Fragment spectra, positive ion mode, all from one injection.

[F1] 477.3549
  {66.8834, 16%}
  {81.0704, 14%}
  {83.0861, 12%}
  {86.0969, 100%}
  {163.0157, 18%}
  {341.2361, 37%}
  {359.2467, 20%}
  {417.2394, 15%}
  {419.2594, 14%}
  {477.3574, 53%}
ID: Low-mass fragments fit 86.0969 C5H12N+, 83.0861 C6H11+, 81.0704 C6H9+. No confident formula. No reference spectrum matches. Retention 2470 s.

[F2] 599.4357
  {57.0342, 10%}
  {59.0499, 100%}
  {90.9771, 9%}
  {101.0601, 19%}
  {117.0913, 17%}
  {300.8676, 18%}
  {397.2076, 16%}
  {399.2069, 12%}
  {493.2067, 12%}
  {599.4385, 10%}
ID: Likely PPG (10), CC(O)COC(C)COC(C)COC(C)COC(C)COC(C)COC(C)COC(C)COC(C)COC(C)CO or a close isomer (C30H62O11, [M+H]+). Class: Organooxygen compounds. Confidence 0.84. Retention 2471 s.
Structure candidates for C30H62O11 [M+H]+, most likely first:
  PPG (10), CC(O)COC(C)COC(C)COC(C)COC(C)COC(C)COC(C)COC(C)COC(C)COC(C)CO, p=0.47
  CC(O)COC(C)COC(C)COC(C)COC(C)COCC(C)OCC(C)OCC(C)OCC(C)OCC(C)O, p=0.11
  not listed, p=0.42

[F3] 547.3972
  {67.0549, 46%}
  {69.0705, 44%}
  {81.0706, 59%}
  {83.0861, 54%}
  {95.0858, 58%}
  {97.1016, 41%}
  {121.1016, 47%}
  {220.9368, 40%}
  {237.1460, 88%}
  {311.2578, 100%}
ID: Ion formula probably C33H55O6+. This spectrum alone may not be enough to confirm it. Confidence 0.54. Retention 2472 s.

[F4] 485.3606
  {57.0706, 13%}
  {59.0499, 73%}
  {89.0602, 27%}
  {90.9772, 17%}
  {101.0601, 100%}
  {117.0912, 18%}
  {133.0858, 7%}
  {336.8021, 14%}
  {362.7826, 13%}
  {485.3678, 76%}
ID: Low-mass fragments fit 117.0912 C6H13O2+, 101.0601 C5H9O2+, 89.0602 C4H9O2+, 59.0499 C3H7O+, 57.0706 C4H9+. Formula candidates: C31H49O4+ (71% of fragment height). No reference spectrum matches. Retention 2472 s.

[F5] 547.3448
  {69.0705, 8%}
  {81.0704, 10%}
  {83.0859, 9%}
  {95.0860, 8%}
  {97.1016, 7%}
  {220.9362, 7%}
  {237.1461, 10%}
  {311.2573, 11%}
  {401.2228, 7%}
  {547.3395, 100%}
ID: Low-mass fragments fit 97.1016 C7H13+, 95.0860 C7H11+, 83.0859 C6H11+, 81.0704 C6H9+, 69.0705 C5H9+. No confident formula. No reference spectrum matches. Retention 2474 s.

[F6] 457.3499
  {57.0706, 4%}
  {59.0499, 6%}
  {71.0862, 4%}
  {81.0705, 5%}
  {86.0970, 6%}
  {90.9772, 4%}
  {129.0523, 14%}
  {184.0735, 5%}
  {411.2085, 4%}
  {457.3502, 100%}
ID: Low-mass fragments fit 86.0970 C5H12N+, 81.0705 C6H9+, 71.0862 C5H11+, 59.0499 C3H7O+, 57.0706 C4H9+. No confident formula. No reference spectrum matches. Retention 2474 s.

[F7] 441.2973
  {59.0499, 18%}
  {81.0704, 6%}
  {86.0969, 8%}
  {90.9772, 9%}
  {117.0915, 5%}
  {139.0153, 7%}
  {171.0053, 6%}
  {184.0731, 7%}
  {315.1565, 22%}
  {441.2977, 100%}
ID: Low-mass fragments fit 117.0915 C6H13O2+, 86.0969 C5H12N+, 81.0704 C6H9+, 59.0499 C3H7O+. No confident formula. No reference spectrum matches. Retention 2474 s.

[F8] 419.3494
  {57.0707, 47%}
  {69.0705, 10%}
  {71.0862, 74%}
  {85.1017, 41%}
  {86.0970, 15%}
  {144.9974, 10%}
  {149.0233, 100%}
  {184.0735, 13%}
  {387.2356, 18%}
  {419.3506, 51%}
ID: Low-mass fragments fit 86.0970 C5H12N+, 85.1017 C6H13+, 71.0862 C5H11+, 69.0705 C5H9+, 57.0707 C4H9+. No confident formula. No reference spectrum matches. Retention 2475 s.

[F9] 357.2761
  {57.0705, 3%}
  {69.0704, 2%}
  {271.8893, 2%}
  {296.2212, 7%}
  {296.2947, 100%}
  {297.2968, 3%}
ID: The ion is C22H38NaO2+. Another ion of the same compound would help confirm this. Some main peaks are unassigned, so the spectrum may be mixed. Retention 2475 s.

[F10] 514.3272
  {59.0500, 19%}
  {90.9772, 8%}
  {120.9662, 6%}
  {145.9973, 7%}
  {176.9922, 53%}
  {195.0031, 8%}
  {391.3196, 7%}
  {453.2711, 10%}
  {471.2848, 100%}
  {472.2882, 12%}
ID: A weak lead: LPE O-20:2, C25H50NO6P, [M+Na]+. Confidence 0.69. Retention 2476 s.

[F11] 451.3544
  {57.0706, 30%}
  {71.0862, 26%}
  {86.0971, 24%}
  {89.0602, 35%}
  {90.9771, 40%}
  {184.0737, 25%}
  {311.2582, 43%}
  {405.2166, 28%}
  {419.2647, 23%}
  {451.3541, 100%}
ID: Low-mass fragments fit 89.0602 C4H9O2+, 86.0971 C5H12N+, 71.0862 C5H11+, 57.0706 C4H9+. No confident formula. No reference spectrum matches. Retention 2477 s.

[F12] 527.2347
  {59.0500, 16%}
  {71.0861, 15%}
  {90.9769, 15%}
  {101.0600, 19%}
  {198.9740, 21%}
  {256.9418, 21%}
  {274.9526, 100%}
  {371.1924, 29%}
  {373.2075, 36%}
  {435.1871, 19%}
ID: Low-mass fragments fit 101.0600 C5H9O2+, 71.0861 C5H11+. No confident formula. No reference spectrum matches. Retention 2477 s.

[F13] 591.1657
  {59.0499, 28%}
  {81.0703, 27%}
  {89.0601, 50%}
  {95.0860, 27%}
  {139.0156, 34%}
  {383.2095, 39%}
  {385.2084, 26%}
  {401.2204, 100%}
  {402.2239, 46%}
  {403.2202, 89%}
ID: Low-mass fragments fit 95.0860 C7H11+, 89.0601 C4H9O2+, 81.0703 C6H9+. No confident formula. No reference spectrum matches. Retention 2477 s.

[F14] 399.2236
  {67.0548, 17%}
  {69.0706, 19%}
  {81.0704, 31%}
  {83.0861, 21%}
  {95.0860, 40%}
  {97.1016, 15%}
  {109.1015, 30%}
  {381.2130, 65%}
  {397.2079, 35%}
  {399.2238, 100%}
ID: Ion formula probably C17H35O10+. Confidence 0.64. Retention 2478 s.

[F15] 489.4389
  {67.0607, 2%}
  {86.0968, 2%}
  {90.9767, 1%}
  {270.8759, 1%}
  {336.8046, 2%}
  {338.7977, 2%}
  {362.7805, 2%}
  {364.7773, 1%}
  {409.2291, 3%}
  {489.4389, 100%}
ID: The ion is C29H58N2NaO2+. Another ion of the same compound would help confirm this. Retention 2478 s.

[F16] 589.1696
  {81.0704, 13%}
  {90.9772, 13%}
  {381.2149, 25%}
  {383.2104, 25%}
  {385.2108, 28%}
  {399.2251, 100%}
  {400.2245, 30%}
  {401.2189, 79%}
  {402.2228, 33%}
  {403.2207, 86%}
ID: Low-mass fragments fit 81.0704 C6H9+. No confident formula. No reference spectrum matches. Retention 2478 s.

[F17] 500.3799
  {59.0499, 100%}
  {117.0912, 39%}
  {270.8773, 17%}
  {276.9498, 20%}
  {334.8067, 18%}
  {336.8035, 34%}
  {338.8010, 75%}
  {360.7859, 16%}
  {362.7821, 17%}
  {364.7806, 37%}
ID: Ion formula probably C24H54NO9+. Another ion of the same compound would help confirm this. Some main peaks are unassigned, so the spectrum may be mixed. Retention 2480 s.

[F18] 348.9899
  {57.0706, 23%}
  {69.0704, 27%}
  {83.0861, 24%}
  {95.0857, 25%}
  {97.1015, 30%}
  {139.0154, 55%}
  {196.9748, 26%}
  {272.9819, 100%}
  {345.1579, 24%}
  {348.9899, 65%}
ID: Ion C9H18Cl3NaO4P+, likely [M+Na]+ of C9H18Cl3O4P; structure open. Confidence 0.74. Retention 2482 s.
Structure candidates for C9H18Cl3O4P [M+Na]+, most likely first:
  Tris(1-chloro-2-propyl)phosphate, CC(CCl)OP(=O)(OC(C)CCl)OC(C)CCl, p=0.10
  Tris(3-chloropropyl) phosphate, O=P(OCCCCl)(OCCCCl)OCCCCl, p=0.03
  not listed, p=0.87

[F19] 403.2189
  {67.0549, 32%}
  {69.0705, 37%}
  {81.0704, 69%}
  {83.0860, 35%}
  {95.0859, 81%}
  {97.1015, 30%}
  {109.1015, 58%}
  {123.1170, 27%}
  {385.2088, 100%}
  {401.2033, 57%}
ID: Losses from the precursor: H2O to 385.2088. Low-mass fragments fit 123.1170 C9H15+, 109.1015 C8H13+, 97.1015 C7H13+, 95.0859 C7H11+, 83.0860 C6H11+, 81.0704 C6H9+, 69.0705 C5H9+, 67.0549 C5H7+. Formula candidates: C26H28FN2O+ (78% of fragment height); C17H31N4O7+ (78% of fragment height). The first would be C26H27FN2O as [M+H]+. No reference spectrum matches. Retention 2484 s.

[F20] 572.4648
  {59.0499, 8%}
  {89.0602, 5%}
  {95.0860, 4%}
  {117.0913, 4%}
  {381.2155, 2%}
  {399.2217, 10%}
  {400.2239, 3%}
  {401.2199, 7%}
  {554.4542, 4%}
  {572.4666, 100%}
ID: Low-mass fragments fit 117.0913 C6H13O2+, 95.0860 C7H11+, 89.0602 C4H9O2+, 59.0499 C3H7O+. No confident formula. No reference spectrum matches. Retention 2484 s.

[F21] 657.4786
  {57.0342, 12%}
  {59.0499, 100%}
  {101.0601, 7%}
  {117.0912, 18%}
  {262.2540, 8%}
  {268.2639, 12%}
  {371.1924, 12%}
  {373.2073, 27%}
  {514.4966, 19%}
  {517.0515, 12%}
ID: Likely PPG (11), CC(O)COC(C)COC(C)COC(C)COC(C)COC(C)COC(C)COC(C)COC(C)COC(C)COC(C)CO (C33H68O12, [M+H]+). Class: Organooxygen compounds. Confidence 0.84. Retention 2485 s.
Structure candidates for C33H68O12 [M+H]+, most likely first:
  PPG (11), CC(O)COC(C)COC(C)COC(C)COC(C)COC(C)COC(C)COC(C)COC(C)COC(C)COC(C)CO, p=0.84
  not listed, p=0.16

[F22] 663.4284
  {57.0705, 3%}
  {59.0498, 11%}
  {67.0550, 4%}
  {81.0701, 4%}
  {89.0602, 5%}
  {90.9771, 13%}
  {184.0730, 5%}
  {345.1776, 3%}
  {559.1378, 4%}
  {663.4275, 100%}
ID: Low-mass fragments fit 89.0602 C4H9O2+, 81.0701 C6H9+, 67.0550 C5H7+, 59.0498 C3H7O+, 57.0705 C4H9+. No confident formula. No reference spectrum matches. Retention 2488 s.

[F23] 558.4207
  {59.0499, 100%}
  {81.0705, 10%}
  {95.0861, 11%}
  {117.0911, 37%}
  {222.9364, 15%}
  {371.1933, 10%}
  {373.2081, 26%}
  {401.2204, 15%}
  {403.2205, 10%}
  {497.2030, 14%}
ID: Likely PPG (9), CC(O)COC(C)COC(C)COC(C)COC(C)COC(C)COC(C)COC(C)COC(C)CO or a close isomer (C27H56O10, [M+NH4]+). Class: Organooxygen compounds. Confidence 0.89. Retention 2491 s.
Structure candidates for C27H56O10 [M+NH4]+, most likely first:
  PPG (9), CC(O)COC(C)COC(C)COC(C)COC(C)COC(C)COC(C)COC(C)COC(C)CO, p=0.45
  not listed, p=0.55

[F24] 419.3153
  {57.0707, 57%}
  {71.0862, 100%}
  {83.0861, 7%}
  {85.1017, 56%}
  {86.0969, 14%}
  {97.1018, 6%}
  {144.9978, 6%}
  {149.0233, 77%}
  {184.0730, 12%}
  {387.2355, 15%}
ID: Low-mass fragments fit 97.1018 C7H13+, 86.0969 C5H12N+, 85.1017 C6H13+, 83.0861 C6H11+, 71.0862 C5H11+. No confident formula. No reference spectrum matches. Retention 2492 s.

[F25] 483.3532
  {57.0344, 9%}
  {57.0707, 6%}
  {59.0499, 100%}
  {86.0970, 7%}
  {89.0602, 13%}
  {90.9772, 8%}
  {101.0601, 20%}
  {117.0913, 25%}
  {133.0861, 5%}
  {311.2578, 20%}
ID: Likely PPG (8), CC(O)COC(C)COC(C)COC(C)COC(C)COC(C)COC(C)COC(C)CO or a close isomer (C24H50O9, [M+H]+). Class: Organooxygen compounds. Confidence 0.81. Retention 2495 s.
Structure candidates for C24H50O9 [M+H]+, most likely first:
  PPG (8), CC(O)COC(C)COC(C)COC(C)COC(C)COC(C)COC(C)COC(C)CO, p=0.23
  CC(O)COC(C)COC(C)COC(C)COCC(C)OCC(C)OCC(C)OCC(C)O, p=0.13
  not listed, p=0.64

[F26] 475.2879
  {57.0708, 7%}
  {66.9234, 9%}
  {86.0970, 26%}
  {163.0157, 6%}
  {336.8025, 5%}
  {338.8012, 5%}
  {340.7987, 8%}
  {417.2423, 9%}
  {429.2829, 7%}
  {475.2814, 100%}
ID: Losses from the precursor: CH2O2 to 429.2829. Low-mass fragments fit 86.0970 C5H12N+. No confident formula. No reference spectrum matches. Retention 2497 s.

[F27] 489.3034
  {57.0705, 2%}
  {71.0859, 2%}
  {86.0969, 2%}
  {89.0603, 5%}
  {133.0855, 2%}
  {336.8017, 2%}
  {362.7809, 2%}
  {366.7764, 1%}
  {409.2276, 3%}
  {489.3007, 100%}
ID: Low-mass fragments fit 89.0603 C4H9O2+, 86.0969 C5H12N+, 71.0859 C5H11+, 57.0705 C4H9+. No confident formula. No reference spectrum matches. Retention 2499 s.

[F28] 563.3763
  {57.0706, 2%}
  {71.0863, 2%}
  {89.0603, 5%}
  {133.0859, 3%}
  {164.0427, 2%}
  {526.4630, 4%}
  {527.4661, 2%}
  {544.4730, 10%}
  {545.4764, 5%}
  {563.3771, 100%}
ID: The ion is C27H56NaO10+. Another ion of the same compound would help confirm this. Retention 2501 s.

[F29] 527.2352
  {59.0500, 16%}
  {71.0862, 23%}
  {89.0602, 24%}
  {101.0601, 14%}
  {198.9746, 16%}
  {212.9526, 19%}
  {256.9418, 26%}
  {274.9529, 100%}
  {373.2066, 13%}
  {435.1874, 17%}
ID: Low-mass fragments fit 101.0601 C5H9O2+, 89.0602 C4H9O2+, 71.0862 C5H11+. No confident formula. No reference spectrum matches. Retention 2503 s.

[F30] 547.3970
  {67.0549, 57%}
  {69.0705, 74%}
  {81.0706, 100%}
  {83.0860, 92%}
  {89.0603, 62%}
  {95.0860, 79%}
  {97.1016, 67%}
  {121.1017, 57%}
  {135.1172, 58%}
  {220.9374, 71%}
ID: Low-mass fragments fit 135.1172 C10H15+, 121.1017 C9H13+, 97.1016 C7H13+, 95.0860 C7H11+, 89.0603 C4H9O2+, 83.0860 C6H11+, 81.0706 C6H9+, 69.0705 C5H9+. No confident formula. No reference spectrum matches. Retention 2503 s.

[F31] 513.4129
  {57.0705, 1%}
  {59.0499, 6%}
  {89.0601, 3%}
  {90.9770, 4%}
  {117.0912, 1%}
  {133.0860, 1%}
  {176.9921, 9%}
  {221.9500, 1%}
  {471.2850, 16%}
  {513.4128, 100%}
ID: Low-mass fragments fit 133.0860 C6H13O3+, 117.0912 C6H13O2+, 89.0601 C4H9O2+, 57.0705 C4H9+. No confident formula. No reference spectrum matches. Retention 2505 s.

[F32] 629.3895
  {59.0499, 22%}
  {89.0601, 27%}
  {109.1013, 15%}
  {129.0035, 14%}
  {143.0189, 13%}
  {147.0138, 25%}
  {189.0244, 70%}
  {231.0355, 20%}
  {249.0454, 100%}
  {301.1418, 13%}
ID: Low-mass fragments fit 109.1013 C8H13+, 89.0601 C4H9O2+, 59.0499 C3H7O+. No confident formula. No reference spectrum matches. Retention 2505 s.

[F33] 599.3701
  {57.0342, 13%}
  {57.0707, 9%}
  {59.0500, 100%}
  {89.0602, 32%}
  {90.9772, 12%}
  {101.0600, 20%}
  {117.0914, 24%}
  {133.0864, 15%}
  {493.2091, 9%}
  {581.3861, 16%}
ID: Ion C34H56KO6+, likely [M+K]+ of C34H56O6; structure open. Class: Steroids and steroid derivatives. Another ion of the same compound would help confirm this. Confidence 0.89. Retention 2505 s.

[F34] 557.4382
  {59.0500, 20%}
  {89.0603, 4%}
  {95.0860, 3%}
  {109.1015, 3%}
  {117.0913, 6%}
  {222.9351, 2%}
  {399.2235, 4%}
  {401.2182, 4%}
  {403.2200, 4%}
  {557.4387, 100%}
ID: Low-mass fragments fit 117.0913 C6H13O2+, 109.1015 C8H13+, 95.0860 C7H11+, 89.0603 C4H9O2+. No confident formula. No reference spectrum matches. Retention 2505 s.

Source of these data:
Species: Bathymodiolus azoricus
Instrument: Q Exactive
Study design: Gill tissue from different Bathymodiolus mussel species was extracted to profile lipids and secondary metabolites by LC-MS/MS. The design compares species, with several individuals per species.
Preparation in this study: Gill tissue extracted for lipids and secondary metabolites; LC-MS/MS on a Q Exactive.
Material: gill tissue
Data set: Bathymodiolus comp
